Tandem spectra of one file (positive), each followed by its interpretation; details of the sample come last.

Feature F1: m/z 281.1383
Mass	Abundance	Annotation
69.0351	14.0
107.0865	14.6	C8H11+ loss of C7H10O5
135.0804	100.0	C9H11O+ loss of C6H10O4
147.0656	12.1	C6H11O4+ loss of C9H10O
149.0229	12.5	C8H5O3+ loss of C7H16O2
150.0263	16.2
151.0283	24.0
159.0811	22.9	C11H11O+ loss of C4H10O4
257.0588	21.6
281.1389	41.4	C15H21O5+ (precursor)
What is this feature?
Ion C15H21O5+, likely [M+H]+ of C15H20O5; structure open. tR 0.5 min.

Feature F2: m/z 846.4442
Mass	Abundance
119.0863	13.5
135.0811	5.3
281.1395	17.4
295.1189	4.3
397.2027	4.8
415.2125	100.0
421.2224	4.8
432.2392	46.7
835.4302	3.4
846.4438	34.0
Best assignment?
Small ions: 135.0811 C9H11O+, 119.0863 C9H11+. tR 0.8 min.

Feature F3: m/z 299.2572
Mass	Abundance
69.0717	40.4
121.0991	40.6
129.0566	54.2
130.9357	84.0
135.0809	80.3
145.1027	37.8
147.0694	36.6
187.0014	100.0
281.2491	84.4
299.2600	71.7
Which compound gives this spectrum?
Ion formula probably C18H35O3+. tR 0.9 min.

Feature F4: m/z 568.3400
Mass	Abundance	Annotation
184.0734	65.1	C5H15NO4P+
478.3217	18.9	C28H47O4P+•
528.4089	7.0
544.3455	9.1
550.3231	5.7
568.3401	100.0	C30H51NO7P+ (precursor)
Which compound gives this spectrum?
Probably LPC 22:6, C30H50NO7P, as [M+H]+. tR 1.1 min.

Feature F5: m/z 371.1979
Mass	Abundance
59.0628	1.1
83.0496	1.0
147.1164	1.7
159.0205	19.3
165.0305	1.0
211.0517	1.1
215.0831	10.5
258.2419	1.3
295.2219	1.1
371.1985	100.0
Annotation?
Reads as metal adduct ion. tR 1.3 min.

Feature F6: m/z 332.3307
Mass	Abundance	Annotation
58.0672	4.7
91.0569	6.3
117.0710	1.7	C9H9+
119.0862	17.7	C9H11+
149.0608	9.6
214.2526	2.0	C14H32N+ loss of C9H10
219.2095	1.8	C16H27+ loss of C7H15N
240.2694	16.9	C16H34N+ loss of C7H8
297.2370	2.2
332.3290	100.0	C23H42N+ (precursor)
Annotation?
[M]+ of C23H42N; probably Benzyl-dimethyl-tetradecylammonium, CCCCCCCCCCCCCC[N+](C)(C)Cc1ccccc1 or a near isomer. Likely class: Benzene and substituted derivatives. tR 1.3 min.
Ranked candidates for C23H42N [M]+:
Benzyl-dimethyl-tetradecylammonium, CCCCCCCCCCCCCC[N+](C)(C)Cc1ccccc1: 0.77
dodecyl-dimethyl-(1-phenylpropan-2-yl)azanium, CCCCCCCCCCCC[N+](C)(C)C(C)Cc1ccccc1: 0.03
other: 0.20

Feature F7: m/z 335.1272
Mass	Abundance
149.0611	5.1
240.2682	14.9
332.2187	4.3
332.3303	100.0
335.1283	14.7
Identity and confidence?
Ion formula probably C19H20NaO4+. Another ion of the same compound would help confirm this. Much of the strong signal is not assigned to this ion. tR 1.3 min.

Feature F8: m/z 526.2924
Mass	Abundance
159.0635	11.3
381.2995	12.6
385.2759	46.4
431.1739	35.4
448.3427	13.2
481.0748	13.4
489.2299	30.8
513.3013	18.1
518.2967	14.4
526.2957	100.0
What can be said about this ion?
A weak lead: LPE 22:6, C27H44NO7P, [M+H]+. tR 1.4 min.

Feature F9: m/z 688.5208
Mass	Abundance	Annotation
133.0857	5.8	C6H13O3+
177.1116	3.7	C8H17O4+
503.3065	18.1	C22H47O12+ loss of C12H27N
546.4010	2.9
573.3982	3.1
590.4251	12.6	C31H60NO9+ loss of C3H14O3
605.3229	8.6
605.4202	10.0
671.4910	2.0	C34H71O12+ loss of NH3
688.5203	100.0	C34H74NO12+ (precursor)
What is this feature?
Ion formula probably C34H74NO12+. A better scan would help confirm this. tR 1.4 min.

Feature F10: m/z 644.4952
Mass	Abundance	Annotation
89.0602	1.8	C4H9O2+
133.0857	6.6	C6H13O3+
177.1118	4.4	C8H17O4+
221.1382	1.5	C10H21O5+
415.2555	5.9	C18H39O10+
459.2796	21.4	C20H43O11+ loss of C12H27N
600.4691	21.2
627.4608	3.2
634.4496	6.8
644.4944	100.0	C32H70NO11+ (precursor)
What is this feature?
Ion C32H70NO11+, likely [M+NH4]+ of C32H66O11; structure open. tR 1.4 min.
Ranked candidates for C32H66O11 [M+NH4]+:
CCCCCCCCCCCCOCCOCCOCCOCCOCCOCCOCCOCCOCCOCCO: 0.49
other: 0.51

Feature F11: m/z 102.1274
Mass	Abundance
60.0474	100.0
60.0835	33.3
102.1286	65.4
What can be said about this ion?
Ion formula probably C6H16N+. Much of the strong signal is not assigned to this ion. tR 1.5 min.

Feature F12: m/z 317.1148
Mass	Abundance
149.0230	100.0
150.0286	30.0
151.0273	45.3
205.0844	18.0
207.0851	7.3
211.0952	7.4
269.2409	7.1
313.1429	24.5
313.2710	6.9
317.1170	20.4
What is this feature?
[M+K]+ of C16H22O4; probably Dibutyl phthalate, CCCCOC(=O)c1ccccc1C(=O)OCCCC or a near isomer. tR 1.5 min.

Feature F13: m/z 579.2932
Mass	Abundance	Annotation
301.1409	100.0	C16H22NaO4+
315.1826	9.5	C16H27O6+
377.1763	8.0	C24H25O4+
431.1694	13.7
441.3156	8.9
441.3339	6.0
458.3474	16.2
473.2646	86.9	C29H38NaO4+ loss of C3H6O4
473.3430	7.9
579.2962	17.3	C32H44NaO8+ (precursor)
Identity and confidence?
Ion formula probably C32H44NaO8+. tR 1.5 min.

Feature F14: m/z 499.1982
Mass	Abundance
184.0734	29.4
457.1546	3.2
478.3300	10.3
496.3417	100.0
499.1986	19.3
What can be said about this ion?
Ion formula probably C22H38NaO7P2+. Another ion of the same compound would help confirm this. Much of the strong signal is not assigned to this ion. tR 1.6 min.

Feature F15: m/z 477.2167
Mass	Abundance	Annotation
117.0103	4.7
147.0201	4.7	C5H8O3P+
165.0306	14.7	C5H10O4P+
183.0416	27.5
229.0027	58.4	C5H11O6P2+
314.3429	23.9
379.1063	15.2	C15H25O7P2+ loss of C7H14
429.3201	68.6
435.1701	100.0	C19H33O7P2+ loss of C3H6
477.2166	55.8	C22H39O7P2+ (precursor)
What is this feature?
Ion formula probably C22H39O7P2+. A better scan would help confirm this. tR 1.7 min.

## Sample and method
Run type: pooled QC
Project: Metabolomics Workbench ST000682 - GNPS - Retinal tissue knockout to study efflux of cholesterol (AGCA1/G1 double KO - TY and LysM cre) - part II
Tags: Metabolomics Workbench, ST000682, MS analysis
Repository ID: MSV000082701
